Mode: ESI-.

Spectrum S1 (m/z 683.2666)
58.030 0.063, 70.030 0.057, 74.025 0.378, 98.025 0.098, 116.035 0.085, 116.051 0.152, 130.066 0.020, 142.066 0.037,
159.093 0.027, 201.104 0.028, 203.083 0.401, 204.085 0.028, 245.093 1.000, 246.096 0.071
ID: Low-mass fragments fit 116.051 C8H6N-, 116.035 C4H6NO3-, 98.025 C4H4NO2-, 74.025 C2H4NO2-, 70.030 C3H4NO-, 58.030 C2H4NO-. Formula: undetermined. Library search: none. CE 27.5.

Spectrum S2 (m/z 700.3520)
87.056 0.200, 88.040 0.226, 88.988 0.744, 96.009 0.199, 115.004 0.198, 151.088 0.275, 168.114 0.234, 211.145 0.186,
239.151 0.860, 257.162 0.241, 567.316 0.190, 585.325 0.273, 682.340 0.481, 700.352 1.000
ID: Low-mass fragments fit 115.004 C4H3O4-, 96.009 C4H2NO2-, 88.040 C3H6NO2-, 87.056 C3H7N2O-. Formula: undetermined. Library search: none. CE 27.5.

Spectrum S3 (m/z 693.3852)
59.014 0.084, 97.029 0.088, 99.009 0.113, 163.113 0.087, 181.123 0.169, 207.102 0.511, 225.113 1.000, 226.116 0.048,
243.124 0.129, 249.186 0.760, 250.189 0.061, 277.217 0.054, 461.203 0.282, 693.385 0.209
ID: Low-mass fragments fit 99.009 C4H3O3-, 97.029 C5H5O2-, 59.014 C2H3O2-. Formula: undetermined. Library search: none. CE 27.5.

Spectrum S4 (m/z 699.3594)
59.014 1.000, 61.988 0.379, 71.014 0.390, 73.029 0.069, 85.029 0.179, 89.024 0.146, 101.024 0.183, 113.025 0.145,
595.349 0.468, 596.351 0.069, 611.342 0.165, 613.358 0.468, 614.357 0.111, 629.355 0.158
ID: Low-mass fragments fit 113.025 C5H5O3-, 101.024 C4H5O3-, 89.024 C3H5O3-, 85.029 C4H5O2-, 73.029 C3H5O2-, 71.014 C3H3O2-, 59.014 C2H3O2-. Formula: undetermined. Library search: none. CE 27.5.

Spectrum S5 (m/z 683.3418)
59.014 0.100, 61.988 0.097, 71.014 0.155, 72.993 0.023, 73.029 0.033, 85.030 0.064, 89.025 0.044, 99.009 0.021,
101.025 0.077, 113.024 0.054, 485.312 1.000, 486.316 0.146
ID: Low-mass fragments fit 113.024 C5H5O3-, 101.025 C4H5O3-, 85.030 C4H5O2-, 71.014 C3H3O2-, 59.014 C2H3O2-. Formula: undetermined. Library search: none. CE 27.5.

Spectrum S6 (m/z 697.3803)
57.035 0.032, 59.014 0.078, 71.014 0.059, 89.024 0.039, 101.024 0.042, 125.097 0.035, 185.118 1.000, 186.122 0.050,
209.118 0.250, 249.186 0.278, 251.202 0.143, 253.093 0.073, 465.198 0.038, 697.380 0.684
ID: Low-mass fragments fit 71.014 C3H3O2-, 59.014 C2H3O2-. Formula: undetermined. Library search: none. CE 27.5.

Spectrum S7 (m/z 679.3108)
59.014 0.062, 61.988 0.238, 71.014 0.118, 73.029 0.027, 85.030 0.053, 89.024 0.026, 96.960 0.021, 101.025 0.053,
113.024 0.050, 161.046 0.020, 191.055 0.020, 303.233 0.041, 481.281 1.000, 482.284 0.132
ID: Low-mass fragments fit 101.025 C4H5O3-, 85.030 C4H5O2-, 71.014 C3H3O2-, 59.014 C2H3O2-. Formula: undetermined. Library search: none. CE 27.5.

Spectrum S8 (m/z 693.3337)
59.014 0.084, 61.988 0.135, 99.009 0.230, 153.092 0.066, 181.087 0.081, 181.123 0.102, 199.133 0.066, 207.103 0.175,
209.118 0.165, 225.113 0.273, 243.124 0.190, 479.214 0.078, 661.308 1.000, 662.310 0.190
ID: Losses from the precursor: CH4O to 661.308. Low-mass fragments fit 99.009 C4H3O3-, 59.014 C2H3O2-. Formula: undetermined. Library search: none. CE 27.5.

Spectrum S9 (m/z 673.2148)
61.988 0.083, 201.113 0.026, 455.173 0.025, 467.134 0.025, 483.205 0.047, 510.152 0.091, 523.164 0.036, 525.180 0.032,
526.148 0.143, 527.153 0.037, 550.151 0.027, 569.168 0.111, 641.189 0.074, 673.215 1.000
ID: Losses from the precursor: CH4O to 641.189. Formula: undetermined. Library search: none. CE 27.5.

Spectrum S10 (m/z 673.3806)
59.014 1.000 = C2H3O2-, 61.988 0.125, 71.014 0.554 = C3H3O2-, 73.029 0.136 = C3H5O2-, 85.029 0.275 = C4H5O2-, 89.024 0.112 = C3H5O3-, 101.024 0.342 = C4H5O3-, 113.024 0.240 = C5H5O3-,
161.046 0.091 = C6H9O5-, 469.317 0.133, 613.359 0.874, 614.363 0.130, 631.369 0.797, 632.371 0.143
ID: Ion formula probably C34H57O13-. Confidence 0.81. CE 27.5.

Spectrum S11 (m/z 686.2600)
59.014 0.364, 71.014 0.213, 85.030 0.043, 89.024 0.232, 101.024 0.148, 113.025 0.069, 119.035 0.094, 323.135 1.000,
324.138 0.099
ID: Low-mass fragments fit 113.025 C5H5O3-, 101.024 C4H5O3-, 89.024 C3H5O3-, 71.014 C3H3O2-, 59.014 C2H3O2-. Ranked ion formulas (unconfirmed): C38H40NO11- (93% of fragment height). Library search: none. CE 27.5.

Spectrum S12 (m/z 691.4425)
59.014 1.000 = C2H3O2-, 61.988 0.051, 78.959 0.041, 152.995 0.031, 277.217 0.327 = C18H29O2-, 278.219 0.031, 279.234 0.035, 455.169 0.036
ID: Ion formula probably C39H63O10-. Confidence 0.82. CE 27.5.

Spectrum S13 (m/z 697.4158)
59.014 0.043 = C2H3O2-, 61.988 0.032, 71.014 0.028, 83.050 0.047 = C5H7O-, 89.024 0.024, 163.113 0.037, 165.128 0.025, 201.113 0.025,
209.118 1.000 = C12H17O3-, 210.122 0.053, 227.129 0.099 = C12H19O4-, 251.202 0.530 = C16H27O2-, 252.206 0.042, 253.092 0.084
ID: Ion formula probably C37H61O12-. Confidence 0.51. CE 27.5.

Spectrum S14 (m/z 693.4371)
59.014 1.000 = C2H3O2-, 61.988 0.160, 207.102 0.023, 365.248 0.097, 382.252 0.021, 383.259 0.081, 391.264 0.028, 409.275 0.037
ID: Ion formula probably C42H61O8-. Confidence 0.67. CE 27.5.

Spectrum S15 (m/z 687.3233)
59.014 0.581 = C2H3O2-, 71.014 0.436 = C3H3O2-, 85.030 0.194 = C4H5O2-, 89.024 0.174 = C3H5O3-, 99.009 0.237 = C4H3O3-, 101.024 0.232 = C4H5O3-, 113.025 0.218 = C5H5O3-, 181.123 0.253 = C11H17O2-,
207.103 0.418 = C12H15O3-, 225.113 0.556 = C12H17O4-, 243.123 0.228, 627.338 0.389, 645.349 0.389, 687.323 1.000 = C33H51O15- precursor
ID: Ion formula probably C33H51O15-. Confidence 0.84. CE 27.5.

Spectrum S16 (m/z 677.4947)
59.014 0.030 = C2H3O2-, 71.014 0.017 = C3H3O2-, 81.035 0.079 = C5H5O-, 83.050 0.182 = C5H7O-, 89.024 0.021 = C3H5O3-, 101.024 0.013 = C4H5O3-, 125.072 0.013 = C6H9N2O-, 207.150 0.013,
224.177 0.028 = C12H22N3O-, 225.161 0.122 = C12H21N2O2-, 341.293 0.011 = C18H37N4O2-, 450.345 0.016 = C24H44N5O3-, 451.329 0.059 = C24H43N4O4-, 677.497 1.000 = C36H65N6O6- precursor
ID: Ion formula probably C36H65N6O6-. Confidence 0.81. CE 27.5.

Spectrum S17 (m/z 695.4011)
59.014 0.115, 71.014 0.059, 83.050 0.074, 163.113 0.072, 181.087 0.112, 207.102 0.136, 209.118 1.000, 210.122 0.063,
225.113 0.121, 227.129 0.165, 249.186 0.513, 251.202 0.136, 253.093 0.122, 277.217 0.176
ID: Low-mass fragments fit 83.050 C5H7O-, 71.014 C3H3O2-, 59.014 C2H3O2-. Formula: undetermined. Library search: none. CE 27.5.

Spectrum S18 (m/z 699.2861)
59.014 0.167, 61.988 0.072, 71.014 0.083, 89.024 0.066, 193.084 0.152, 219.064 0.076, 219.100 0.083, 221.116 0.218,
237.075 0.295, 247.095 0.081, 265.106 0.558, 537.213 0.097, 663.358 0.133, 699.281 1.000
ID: Low-mass fragments fit 89.024 C3H5O3-, 71.014 C3H3O2-, 59.014 C2H3O2-. Formula: undetermined. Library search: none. CE 27.5.

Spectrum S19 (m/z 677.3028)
59.014 0.088 = C2H3O2-, 71.014 0.062 = C3H3O2-, 97.066 0.066 = C6H9O-, 99.009 0.358 = C4H3O3-, 153.092 0.109 = C9H13O2-, 181.123 0.114 = C11H17O2-, 197.082 0.079 = C10H13O4-, 199.134 0.069 = C11H19O3-,
207.103 0.208 = C12H15O3-, 215.092 0.087 = C10H15O5-, 225.113 0.317 = C12H17O4-, 243.124 0.211 = C12H19O5-, 479.213 0.103, 677.302 1.000 = C31H49O16- precursor
ID: Tentatively the lipid MGDG 22:4;O6 (C31H50O16, [M-H]-). Confidence 0.71. CE 27.5.

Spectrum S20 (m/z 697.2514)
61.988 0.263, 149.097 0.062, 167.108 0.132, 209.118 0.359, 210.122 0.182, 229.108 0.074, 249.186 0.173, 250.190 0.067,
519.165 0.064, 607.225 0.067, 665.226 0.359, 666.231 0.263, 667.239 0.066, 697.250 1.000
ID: Losses from the precursor: CH4O to 665.226. Low-mass fragments fit 149.097 C10H13O-. Formula: undetermined. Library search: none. CE 27.5.

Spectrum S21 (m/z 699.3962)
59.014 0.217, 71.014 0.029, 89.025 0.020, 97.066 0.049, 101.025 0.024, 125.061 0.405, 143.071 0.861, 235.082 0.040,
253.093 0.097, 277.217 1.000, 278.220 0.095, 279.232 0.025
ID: Low-mass fragments fit 143.071 C7H11O3-, 125.061 C7H9O2-, 59.014 C2H3O2-. Formula: undetermined. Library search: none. CE 27.5.

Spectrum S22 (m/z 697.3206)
59.014 0.272 = C2H3O2-, 61.988 0.027, 71.014 0.150 = C3H3O2-, 89.024 0.213 = C3H5O3-, 101.024 0.098 = C4H5O3-, 113.025 0.063 = C5H5O3-, 119.035 0.119 = C4H7O4-, 161.046 0.023,
179.056 0.074 = C6H11O6-, 191.056 0.056 = C7H11O6-, 499.289 0.023, 661.344 1.000 = C32H53O14- (loss of HCl), 662.349 0.180, 697.321 0.236 = C32H54ClO14- precursor
ID: Ion formula probably C32H54ClO14-. Confidence 0.51. CE 27.5.

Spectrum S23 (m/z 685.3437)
59.014 1.000 = C2H3O2-, 71.014 0.640 = C3H3O2-, 73.029 0.135 = C3H5O2-, 85.030 0.209 = C4H5O2-, 89.024 0.385 = C3H5O3-, 101.024 0.312 = C4H5O3-, 113.024 0.364 = C5H5O3-, 119.035 0.154 = C4H7O4-,
463.270 0.075 = C26H39O7-, 481.280 0.098, 625.322 0.471, 626.326 0.094, 643.333 0.559, 644.337 0.110
ID: Ion formula probably C34H53O14-. Confidence 0.81. CE 27.5.

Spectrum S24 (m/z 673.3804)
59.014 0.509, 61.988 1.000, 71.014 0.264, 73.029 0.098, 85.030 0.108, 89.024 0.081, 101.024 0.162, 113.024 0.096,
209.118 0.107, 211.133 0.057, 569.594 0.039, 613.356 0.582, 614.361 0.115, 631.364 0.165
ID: Low-mass fragments fit 113.024 C5H5O3-, 101.024 C4H5O3-, 89.024 C3H5O3-, 85.030 C4H5O2-, 73.029 C3H5O2-, 71.014 C3H3O2-, 59.014 C2H3O2-. Formula: undetermined. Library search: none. CE 27.5.

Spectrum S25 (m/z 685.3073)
59.014 0.048 = C2H3O2-, 61.988 0.184, 69.035 0.043 = C4H5O-, 71.014 0.073 = C3H3O2-, 72.993 0.092 = C2HO3-, 97.029 0.042 = C5H5O2-, 161.097 0.045 = C11H13O-, 163.113 0.042 = C11H15O-,
179.108 0.092 = C11H15O2-, 181.123 0.112 = C11H17O2-, 197.118 0.630 = C11H17O3-, 207.102 0.258 = C12H15O3-, 225.113 0.331 = C12H17O4-, 685.307 1.000 = C33H49O15- precursor
ID: Ion formula probably C33H49O15-. Confidence 0.81. CE 27.5.

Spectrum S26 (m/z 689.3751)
59.014 1.000 = C2H3O2-, 71.014 0.674 = C3H3O2-, 73.030 0.145 = C3H5O2-, 85.030 0.257 = C4H5O2-, 89.024 0.296 = C3H5O3-, 101.024 0.307 = C4H5O3-, 113.024 0.346 = C5H5O3-, 119.035 0.109 = C4H7O4-,
161.046 0.108 = C6H9O5-, 485.312 0.117 = C26H45O8-, 629.354 0.828, 630.358 0.178, 647.364 0.788, 648.369 0.144
ID: Ion formula probably C34H57O14-. Confidence 0.63. CE 27.5.

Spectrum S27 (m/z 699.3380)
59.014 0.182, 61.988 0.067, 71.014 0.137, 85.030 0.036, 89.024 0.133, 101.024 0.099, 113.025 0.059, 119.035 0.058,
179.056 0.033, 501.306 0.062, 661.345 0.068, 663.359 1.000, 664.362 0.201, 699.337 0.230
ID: Low-mass fragments fit 113.025 C5H5O3-, 101.024 C4H5O3-, 89.024 C3H5O3-, 71.014 C3H3O2-, 59.014 C2H3O2-. Formula: undetermined. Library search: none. CE 27.5.

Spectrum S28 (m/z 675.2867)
59.014 0.047 = C2H3O2-, 69.878 0.033, 71.014 0.040 = C3H3O2-, 95.050 0.037 = C6H7O-, 97.066 0.084 = C6H9O-, 99.009 0.266 = C4H3O3-, 153.092 0.113 = C9H13O2-, 171.103 0.031 = C9H15O3-,
179.108 0.031 = C11H15O2-, 197.081 0.067, 197.118 0.410 = C11H17O3-, 215.092 0.067, 241.108 0.051, 675.286 1.000 = C31H47O16- precursor
ID: Ion formula probably C31H47O16-. Confidence 0.57. CE 27.5.
Candidates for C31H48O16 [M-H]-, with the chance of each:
- CC(=O)OC1CC2C(COC3OC(CO)C(O)C(=O)C3OC3OC(C)C(OC(C)=O)C(O)C3O)=COC(OCCC(C)C)C2C1CO, p=7%
- CC(=O)OCC1C(O)CC2C(COC3OC(CO)C(O)C(=O)C3OC3OC(C)C(OC(C)=O)C(O)C3O)=COC(OCCC(C)C)C21, p=5%
- not listed, p=88%

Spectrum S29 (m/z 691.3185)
59.014 0.212 = C2H3O2-, 61.988 0.231, 99.009 0.295 = C4H3O3-, 163.113 0.223 = C11H15O-, 181.123 0.333 = C11H17O2-, 185.118 0.743 = C10H17O3-, 199.134 0.165 = C11H19O3-, 207.103 0.438 = C12H15O3-,
225.113 0.651 = C12H17O4-, 243.124 0.404 = C12H19O5-, 479.214 0.188 = C21H35O12-, 647.328 1.000, 648.333 0.158, 691.317 0.925 = C32H51O16- precursor
ID: Ion formula probably C32H51O16-. Confidence 0.82. CE 27.5.

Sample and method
Study organism: Lycium chinense
Acquired on: Q Exactive
Dataset: Reference metabolome of Lycium chinense, several tissues, redundant spectra removed
